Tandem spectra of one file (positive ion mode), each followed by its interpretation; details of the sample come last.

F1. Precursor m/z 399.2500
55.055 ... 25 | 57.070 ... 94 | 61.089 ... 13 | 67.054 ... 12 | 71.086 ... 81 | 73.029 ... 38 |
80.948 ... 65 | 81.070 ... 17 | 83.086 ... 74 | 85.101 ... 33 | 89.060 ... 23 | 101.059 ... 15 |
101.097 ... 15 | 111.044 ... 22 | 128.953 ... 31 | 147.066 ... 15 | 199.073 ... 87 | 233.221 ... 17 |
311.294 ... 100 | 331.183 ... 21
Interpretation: Tentative composition C18H40O7P+. This scan alone may not settle the call. Confidence 0.88. RT 4.9 min.
Fragment ions: 199.073 C6H16O5P+; 147.066 C6H11O4+; 111.044 C6H7O2+; 101.097 C6H13O+; 101.059 C5H9O2+; 89.060 C4H9O2+; 85.101 C6H13+; 83.086 C6H11+; 81.070 C6H9+; 73.029 C3H5O2+; 71.086 C5H11+; 67.054 C5H7+; 57.070 C4H9+; 55.055 C4H7+

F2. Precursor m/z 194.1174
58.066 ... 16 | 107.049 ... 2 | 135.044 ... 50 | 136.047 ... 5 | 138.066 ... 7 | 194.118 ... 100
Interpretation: [M]+ of C11H16NO2; a weak lead is (4-carboxyphenyl)methyl-trimethylazanium, C[N+](C)(C)Cc1ccc(C(=O)O)cc1 or something close to it. Confidence 0.52. RT 4.9 min.
Fragment ions: 194.118 C11H16NO2+ (precursor); 135.044 C8H7O2+ (C3H9N lost); 107.049 C7H7O+ (C4H9NO lost); 58.066 C3H8N+
Structure candidates for C11H16NO2 [M]+, most likely first: (4-carboxyphenyl)methyl-trimethylazanium, C[N+](C)(C)Cc1ccc(C(=O)O)cc1 (0.39); (3-carboxyphenyl)methyl-trimethylazanium, C[N+](C)(C)Cc1cccc(C(=O)O)c1 (0.06); not listed (0.55)

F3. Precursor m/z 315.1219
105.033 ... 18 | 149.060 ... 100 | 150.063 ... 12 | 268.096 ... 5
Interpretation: [M+H]+ of C18H18O5, probably Diethylene glycol dibenzoate, O=C(OCCOCCOC(=O)c1ccccc1)c1ccccc1. Confidence 0.84. RT 4.9 min.
Fragment ions: 149.060 C9H9O2+ (*CCOC(=O)c1ccccc1); 105.033 C7H5O+ benzoyl
Structure candidates for C18H18O5 [M+H]+, most likely first: Diethylene glycol dibenzoate, O=C(OCCOCCOC(=O)c1ccccc1)c1ccccc1 (0.84); not listed (0.16)

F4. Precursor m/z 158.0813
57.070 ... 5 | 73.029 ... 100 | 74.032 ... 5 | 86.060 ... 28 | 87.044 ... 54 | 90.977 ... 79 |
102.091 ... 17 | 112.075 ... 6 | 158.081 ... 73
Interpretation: Tentative composition C7H12NO3+. Confidence 0.81. RT 4.9 min.
Fragment ions: 158.081 C7H12NO3+ (precursor); 112.075 C6H10NO+ (CH2O2 lost); 102.091 C5H12NO+ (C2O2 lost); 87.044 C4H7O2+ (C3H5NO lost); 86.060 C4H8NO+ (C3H4O2 lost); 73.029 C3H5O2+ (C4H7NO lost); 57.070 C4H9+

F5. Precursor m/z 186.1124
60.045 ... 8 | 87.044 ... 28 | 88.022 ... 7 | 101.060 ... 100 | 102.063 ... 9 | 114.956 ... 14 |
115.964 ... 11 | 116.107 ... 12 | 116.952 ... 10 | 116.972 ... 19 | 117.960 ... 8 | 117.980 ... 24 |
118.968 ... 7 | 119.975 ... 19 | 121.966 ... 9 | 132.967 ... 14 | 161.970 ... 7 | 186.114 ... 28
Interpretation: Tentative composition C9H16NO3+. Confidence 0.63. RT 5.0 min.
Fragment ions: 186.114 C9H16NO3+ (precursor); 116.107 C6H14NO+ (C3H2O2 lost); 101.060 C5H9O2+ (C4H7NO lost); 87.044 C4H7O2+ (C5H9NO lost); 60.045 C2H6NO+

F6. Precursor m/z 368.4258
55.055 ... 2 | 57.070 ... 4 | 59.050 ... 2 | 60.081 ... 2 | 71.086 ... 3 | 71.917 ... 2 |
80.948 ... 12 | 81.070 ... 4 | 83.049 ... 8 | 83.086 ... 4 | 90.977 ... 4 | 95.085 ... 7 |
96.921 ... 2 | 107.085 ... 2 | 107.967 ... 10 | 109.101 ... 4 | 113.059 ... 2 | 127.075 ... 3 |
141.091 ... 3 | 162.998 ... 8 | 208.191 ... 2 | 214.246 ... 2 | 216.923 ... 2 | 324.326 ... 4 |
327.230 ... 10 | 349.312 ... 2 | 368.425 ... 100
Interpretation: Tentative composition C25H54N+. RT 5.0 min.

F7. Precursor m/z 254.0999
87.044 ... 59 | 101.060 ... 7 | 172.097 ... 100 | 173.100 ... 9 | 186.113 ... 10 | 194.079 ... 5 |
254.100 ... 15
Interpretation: [M+Na]+ of C10H17NO5; best candidate, uncertain: 2-[acetyl(2-acetyloxyethyl)amino]ethyl acetate, CC(=O)OCCN(CCOC(C)=O)C(C)=O. Class: Carboxylic acids and derivatives. Confidence 0.65. RT 5.0 min.
Fragment ions: 254.100 C10H17NNaO5+ (precursor); 194.079 C8H13NNaO3+ (C2H4O2 lost); 186.113 C9H16NO3+ (CHNaO2 lost); 172.097 C8H14NO3+ (C2H3NaO2 lost); 101.060 C5H9O2+; 87.044 C4H7O2+
Structure candidates for C10H17NO5 [M+Na]+, most likely first: 2-[acetyl(2-acetyloxyethyl)amino]ethyl acetate, CC(=O)OCCN(CCOC(C)=O)C(C)=O (0.65); not listed (0.35)

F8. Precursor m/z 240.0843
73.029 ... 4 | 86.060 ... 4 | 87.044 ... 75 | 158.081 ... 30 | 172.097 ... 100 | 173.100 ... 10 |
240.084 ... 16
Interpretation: Candidate ion formulas, none certain: C9H15NNaO5+, score 0.11. Fragments with one fitting formula: 87.044 C4H7O2+. RT 5.0 min.

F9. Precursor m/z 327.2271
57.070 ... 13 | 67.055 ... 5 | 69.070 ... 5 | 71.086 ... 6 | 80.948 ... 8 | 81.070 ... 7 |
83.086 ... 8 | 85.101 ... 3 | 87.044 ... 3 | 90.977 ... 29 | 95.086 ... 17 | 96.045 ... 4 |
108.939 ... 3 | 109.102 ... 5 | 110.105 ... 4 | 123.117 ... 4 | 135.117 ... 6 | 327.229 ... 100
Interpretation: Tentative composition C20H32NaO2+. This ion alone may not settle the call. Confidence 0.64. RT 5.0 min.
Fragment ions: 327.229 C20H32NaO2+ (precursor); 135.117 C10H15+; 123.117 C9H15+; 109.102 C8H13+; 95.086 C7H11+; 87.044 C4H7O2+; 85.101 C6H13+; 83.086 C6H11+; 81.070 C6H9+; 71.086 C5H11+; 69.070 C5H9+; 67.055 C5H7+; 57.070 C4H9+

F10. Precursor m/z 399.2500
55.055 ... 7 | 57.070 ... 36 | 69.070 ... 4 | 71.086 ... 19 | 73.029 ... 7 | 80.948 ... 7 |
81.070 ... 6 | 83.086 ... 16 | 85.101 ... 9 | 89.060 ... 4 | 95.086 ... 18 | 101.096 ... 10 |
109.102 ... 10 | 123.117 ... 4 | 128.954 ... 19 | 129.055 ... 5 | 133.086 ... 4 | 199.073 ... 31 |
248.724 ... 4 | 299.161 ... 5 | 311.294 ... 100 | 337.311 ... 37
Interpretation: Tentative composition C18H40O7P+. This scan alone may not settle the call. Much of the strong signal is not assigned to this ion. RT 5.0 min.

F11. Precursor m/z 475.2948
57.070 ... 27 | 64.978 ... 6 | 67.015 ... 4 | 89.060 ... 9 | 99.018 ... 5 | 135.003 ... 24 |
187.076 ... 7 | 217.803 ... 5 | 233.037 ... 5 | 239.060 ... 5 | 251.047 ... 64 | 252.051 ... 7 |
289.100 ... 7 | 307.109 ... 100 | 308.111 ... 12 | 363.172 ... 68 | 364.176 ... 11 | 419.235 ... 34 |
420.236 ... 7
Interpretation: Likely formula C28H43O4P ([M+H]+, ion C28H44O4P+). Class: Organic phosphoric acids and derivatives. Confidence 0.87. RT 5.1 min.
Fragment ions: 419.235 C24H36O4P+ (C4H8 lost); 363.172 C20H28O4P+; 307.109 C16H20O4P+; 289.100 C16H18O3P+; 251.047 C12H12O4P+; 233.037 C12H10O3P+; 57.070 C4H9+
Structure candidates for C28H43O4P [M+H]+, most likely first: bis(2,4-ditert-butylphenyl) hydrogen phosphate, CC(C)(C)c1ccc(OP(=O)(O)Oc2ccc(C(C)(C)C)cc2C(C)(C)C)c(C(C)(C)C)c1 (0.30); bis(2,6-ditert-butylphenyl) hydrogen phosphate, CC(C)(C)c1cccc(C(C)(C)C)c1OP(=O)(O)Oc1c(C(C)(C)C)cccc1C(C)(C)C (0.07); CC(C)(C)CC(C)(C)c1ccc(OP(=O)(O)Oc2ccc(C(C)(C)CC(C)(C)C)cc2)cc1 (0.04); bis(3,5-ditert-butylphenyl) hydrogen phosphate, CC(C)(C)c1cc(OP(=O)(O)Oc2cc(C(C)(C)C)cc(C(C)(C)C)c2)cc(C(C)(C)C)c1 (0.03); not listed (0.56)

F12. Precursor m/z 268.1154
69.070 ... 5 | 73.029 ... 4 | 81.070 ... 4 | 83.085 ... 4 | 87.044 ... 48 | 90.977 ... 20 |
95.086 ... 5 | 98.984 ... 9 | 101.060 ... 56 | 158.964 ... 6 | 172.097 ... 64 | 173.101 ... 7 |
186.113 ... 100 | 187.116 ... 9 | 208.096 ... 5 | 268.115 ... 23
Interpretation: Tentative composition C11H19NNaO5+. This ion alone may not settle the call. Confidence 0.70. RT 5.1 min.
Fragment ions: 268.115 C11H19NNaO5+ (precursor); 186.113 C9H16NO3+ (C2H3NaO2 lost); 172.097 C8H14NO3+ (C3H5NaO2 lost); 101.060 C5H9O2+; 95.086 C7H11+; 87.044 C4H7O2+; 83.085 C6H11+; 81.070 C6H9+; 73.029 C3H5O2+; 69.070 C5H9+

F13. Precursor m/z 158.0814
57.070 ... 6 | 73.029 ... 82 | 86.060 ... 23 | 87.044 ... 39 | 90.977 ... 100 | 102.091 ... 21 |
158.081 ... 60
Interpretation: Tentative composition C7H12NO3+. Confidence 0.81. RT 5.1 min.
Fragment ions: 158.081 C7H12NO3+ (precursor); 102.091 C5H12NO+ (C2O2 lost); 87.044 C4H7O2+ (C3H5NO lost); 86.060 C4H8NO+ (C3H4O2 lost); 73.029 C3H5O2+ (C4H7NO lost); 57.070 C4H9+

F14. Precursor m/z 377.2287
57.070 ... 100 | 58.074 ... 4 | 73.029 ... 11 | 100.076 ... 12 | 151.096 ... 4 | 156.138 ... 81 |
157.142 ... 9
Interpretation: Tentative composition C29H29+. Possibly formed in the source. Much of the strong signal is not assigned to this ion. RT 5.1 min.

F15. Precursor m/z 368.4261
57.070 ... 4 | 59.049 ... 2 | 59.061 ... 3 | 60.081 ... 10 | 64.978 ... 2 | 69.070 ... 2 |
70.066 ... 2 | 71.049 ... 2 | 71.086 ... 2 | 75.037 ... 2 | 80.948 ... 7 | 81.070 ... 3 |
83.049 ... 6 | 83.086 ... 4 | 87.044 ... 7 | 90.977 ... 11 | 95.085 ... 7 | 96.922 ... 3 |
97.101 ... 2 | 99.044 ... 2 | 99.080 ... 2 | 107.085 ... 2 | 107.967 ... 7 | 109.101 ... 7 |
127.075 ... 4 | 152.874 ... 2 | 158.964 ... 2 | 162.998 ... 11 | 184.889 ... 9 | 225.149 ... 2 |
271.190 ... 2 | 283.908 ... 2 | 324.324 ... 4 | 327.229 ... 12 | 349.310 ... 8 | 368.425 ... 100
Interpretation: Tentative composition C25H54N+. This scan alone may not settle the call. RT 5.1 min.

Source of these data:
Acquired on: Q Exactive
Study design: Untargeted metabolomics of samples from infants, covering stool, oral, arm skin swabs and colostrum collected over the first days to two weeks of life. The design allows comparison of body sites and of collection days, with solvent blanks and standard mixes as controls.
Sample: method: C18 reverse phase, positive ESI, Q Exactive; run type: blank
Tags: SEED, untargeted metabolomics, fecal
Accession: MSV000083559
